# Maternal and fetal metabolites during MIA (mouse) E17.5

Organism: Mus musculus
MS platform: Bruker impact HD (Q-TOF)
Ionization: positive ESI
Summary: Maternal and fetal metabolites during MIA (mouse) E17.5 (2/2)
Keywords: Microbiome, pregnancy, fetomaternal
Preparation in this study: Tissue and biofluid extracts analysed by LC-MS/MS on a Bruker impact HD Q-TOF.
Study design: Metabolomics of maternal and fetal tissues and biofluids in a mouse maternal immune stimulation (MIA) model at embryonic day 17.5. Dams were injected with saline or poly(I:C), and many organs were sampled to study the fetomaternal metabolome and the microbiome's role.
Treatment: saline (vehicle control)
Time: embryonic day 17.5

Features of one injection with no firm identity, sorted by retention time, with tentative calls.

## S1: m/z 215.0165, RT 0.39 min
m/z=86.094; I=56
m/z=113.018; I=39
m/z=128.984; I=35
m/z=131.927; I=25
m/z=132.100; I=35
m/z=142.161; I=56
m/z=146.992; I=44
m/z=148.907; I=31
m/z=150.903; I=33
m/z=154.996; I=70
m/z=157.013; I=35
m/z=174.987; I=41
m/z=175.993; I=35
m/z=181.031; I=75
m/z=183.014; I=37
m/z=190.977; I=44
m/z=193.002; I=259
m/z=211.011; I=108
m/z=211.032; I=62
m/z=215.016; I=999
Ion formula C6H8NaO7+; adduct and structure open. Another ion of the same compound would help confirm this.

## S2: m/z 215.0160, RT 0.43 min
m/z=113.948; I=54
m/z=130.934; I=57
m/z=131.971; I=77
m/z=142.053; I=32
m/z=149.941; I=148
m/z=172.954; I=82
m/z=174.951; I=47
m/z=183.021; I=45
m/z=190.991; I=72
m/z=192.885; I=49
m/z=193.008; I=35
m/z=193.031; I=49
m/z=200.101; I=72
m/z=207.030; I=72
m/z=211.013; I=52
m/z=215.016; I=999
Tentative composition C6H8NaO7+. Another ion of the same compound would help confirm this.

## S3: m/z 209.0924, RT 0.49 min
m/z=87.046; I=111
m/z=88.040; I=53; assignment=C3H6NO2+
m/z=88.968; I=118
m/z=94.064; I=416; assignment=C6H8N+
m/z=107.069; I=72
m/z=118.069; I=153
m/z=120.046; I=80; assignment=C7H6NO+
m/z=120.080; I=76; assignment=C8H10N+
m/z=136.073; I=400
m/z=137.077; I=95
m/z=146.060; I=423; assignment=C9H8NO+
m/z=146.961; I=88
m/z=147.065; I=126
m/z=150.051; I=206
m/z=164.075; I=65
m/z=164.985; I=69
m/z=167.089; I=92
m/z=168.951; I=69
m/z=174.068; I=156
m/z=177.056; I=84
m/z=186.059; I=114
m/z=191.067; I=80
m/z=192.066; I=999; assignment=C10H10NO3+
m/z=209.089; I=263
Ion C10H13N2O3+, likely [M+H]+ of C10H12N2O3; structure open. Estimated probability 0.82.
Candidates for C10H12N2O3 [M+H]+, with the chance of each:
  Kynurenine, Nc1ccccc1C(=O)CC(N)C(=O)O: 33%
  something else: 67%

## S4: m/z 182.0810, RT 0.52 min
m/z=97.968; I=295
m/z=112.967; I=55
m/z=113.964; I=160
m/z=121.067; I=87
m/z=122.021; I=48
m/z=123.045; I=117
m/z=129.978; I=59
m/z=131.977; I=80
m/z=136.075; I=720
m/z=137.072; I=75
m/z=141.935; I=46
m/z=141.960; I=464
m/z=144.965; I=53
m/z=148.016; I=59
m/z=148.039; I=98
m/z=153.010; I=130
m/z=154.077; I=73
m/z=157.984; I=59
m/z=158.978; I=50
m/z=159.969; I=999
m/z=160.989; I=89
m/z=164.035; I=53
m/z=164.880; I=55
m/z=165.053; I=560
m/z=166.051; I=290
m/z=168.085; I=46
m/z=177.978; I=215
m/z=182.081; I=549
Ion formula C9H12NO3+; adduct and structure open. Much of the strong signal is not assigned to this ion.

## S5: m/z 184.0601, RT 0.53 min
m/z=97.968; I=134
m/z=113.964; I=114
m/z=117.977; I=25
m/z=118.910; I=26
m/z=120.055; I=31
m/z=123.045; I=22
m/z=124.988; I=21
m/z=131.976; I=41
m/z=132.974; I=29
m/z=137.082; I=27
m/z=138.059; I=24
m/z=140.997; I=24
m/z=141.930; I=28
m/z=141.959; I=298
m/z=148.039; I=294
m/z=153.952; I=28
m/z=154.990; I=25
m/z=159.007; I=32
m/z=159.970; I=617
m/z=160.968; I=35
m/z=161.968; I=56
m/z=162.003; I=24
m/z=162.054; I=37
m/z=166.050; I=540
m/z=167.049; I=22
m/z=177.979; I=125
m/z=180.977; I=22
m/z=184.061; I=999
Ion C8H10NO4+, likely [M+H]+ of C8H9NO4; structure open.

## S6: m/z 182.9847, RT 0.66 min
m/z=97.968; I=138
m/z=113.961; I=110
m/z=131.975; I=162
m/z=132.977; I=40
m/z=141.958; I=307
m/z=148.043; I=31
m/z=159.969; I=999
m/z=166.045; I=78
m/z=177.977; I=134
Reads as inorganic or metal-containing ion. Estimated probability 0.80.

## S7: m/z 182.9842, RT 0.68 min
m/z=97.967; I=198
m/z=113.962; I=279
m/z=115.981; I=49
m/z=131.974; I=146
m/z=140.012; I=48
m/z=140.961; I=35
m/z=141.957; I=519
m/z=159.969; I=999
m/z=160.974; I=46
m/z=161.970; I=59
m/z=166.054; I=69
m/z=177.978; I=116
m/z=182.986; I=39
Reads as inorganic or metal-containing ion. Estimated probability 0.80.

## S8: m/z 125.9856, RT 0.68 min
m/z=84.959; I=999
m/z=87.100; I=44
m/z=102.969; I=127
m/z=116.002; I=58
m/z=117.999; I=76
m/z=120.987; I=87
Likely calcium adduct ion: CaC3H4NO2+. Estimated probability 0.89.

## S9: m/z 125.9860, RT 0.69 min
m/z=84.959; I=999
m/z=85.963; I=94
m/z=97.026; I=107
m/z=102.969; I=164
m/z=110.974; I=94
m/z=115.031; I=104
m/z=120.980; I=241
Likely calcium adduct ion: CaC3H4NO2+. Estimated probability 0.65.

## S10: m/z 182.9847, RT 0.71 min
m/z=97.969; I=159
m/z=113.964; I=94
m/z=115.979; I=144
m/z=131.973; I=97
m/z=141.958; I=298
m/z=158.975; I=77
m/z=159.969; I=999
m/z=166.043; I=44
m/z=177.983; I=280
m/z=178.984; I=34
Reads as inorganic or metal-containing ion. Estimated probability 0.80.

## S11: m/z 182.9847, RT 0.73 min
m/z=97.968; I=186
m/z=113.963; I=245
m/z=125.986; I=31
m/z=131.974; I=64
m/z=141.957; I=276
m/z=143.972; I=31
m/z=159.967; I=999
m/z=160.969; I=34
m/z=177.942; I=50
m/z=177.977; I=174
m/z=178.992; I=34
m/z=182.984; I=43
Reads as inorganic or metal-containing ion. Estimated probability 0.80.

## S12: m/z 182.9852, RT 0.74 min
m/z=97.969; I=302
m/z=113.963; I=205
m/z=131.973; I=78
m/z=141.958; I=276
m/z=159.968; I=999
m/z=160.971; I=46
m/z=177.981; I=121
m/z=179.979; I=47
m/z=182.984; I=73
Reads as inorganic or metal-containing ion. Estimated probability 0.80.

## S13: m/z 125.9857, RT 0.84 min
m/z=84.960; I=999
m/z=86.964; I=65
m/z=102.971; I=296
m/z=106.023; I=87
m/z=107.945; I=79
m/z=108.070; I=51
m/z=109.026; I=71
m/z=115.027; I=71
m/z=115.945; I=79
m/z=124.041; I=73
Likely calcium adduct ion: CaC3H4NO2+. This scan alone may not settle the call. Estimated probability 0.88.

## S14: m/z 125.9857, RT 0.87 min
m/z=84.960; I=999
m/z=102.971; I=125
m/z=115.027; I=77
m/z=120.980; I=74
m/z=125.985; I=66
Likely calcium adduct ion: CaC3H4NO2+. This scan alone may not settle the call. Estimated probability 0.88.

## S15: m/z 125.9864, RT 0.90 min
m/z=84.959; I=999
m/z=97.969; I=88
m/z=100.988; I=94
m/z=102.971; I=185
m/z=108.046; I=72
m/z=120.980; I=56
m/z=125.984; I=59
Likely calcium adduct ion: CaC3H4NO2+. Estimated probability 0.65.

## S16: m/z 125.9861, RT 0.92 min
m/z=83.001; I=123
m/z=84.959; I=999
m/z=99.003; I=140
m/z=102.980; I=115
Likely calcium adduct ion: CaC3H4NO2+. This scan alone may not settle the call. Estimated probability 0.87.

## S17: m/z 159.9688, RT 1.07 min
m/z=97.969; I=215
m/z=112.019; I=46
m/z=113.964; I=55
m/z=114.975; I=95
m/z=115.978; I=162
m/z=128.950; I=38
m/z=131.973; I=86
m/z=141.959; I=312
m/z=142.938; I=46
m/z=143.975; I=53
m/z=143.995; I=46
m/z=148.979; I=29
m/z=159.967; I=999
Reads as inorganic or metal-containing ion. Estimated probability 0.80.

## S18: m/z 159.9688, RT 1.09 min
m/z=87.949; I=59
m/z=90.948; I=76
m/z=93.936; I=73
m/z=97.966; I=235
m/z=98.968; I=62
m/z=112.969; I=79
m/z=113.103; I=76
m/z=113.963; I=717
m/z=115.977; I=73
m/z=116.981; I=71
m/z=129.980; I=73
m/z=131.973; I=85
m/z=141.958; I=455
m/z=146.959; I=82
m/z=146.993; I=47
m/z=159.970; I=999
Reads as inorganic or metal-containing ion. Estimated probability 0.80.

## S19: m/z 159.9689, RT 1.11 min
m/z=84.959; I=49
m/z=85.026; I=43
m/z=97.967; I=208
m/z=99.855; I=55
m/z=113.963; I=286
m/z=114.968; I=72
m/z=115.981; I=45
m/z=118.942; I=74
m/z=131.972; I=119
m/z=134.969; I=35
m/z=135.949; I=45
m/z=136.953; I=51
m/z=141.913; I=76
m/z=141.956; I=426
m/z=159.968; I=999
Reads as inorganic or metal-containing ion. Estimated probability 0.80.
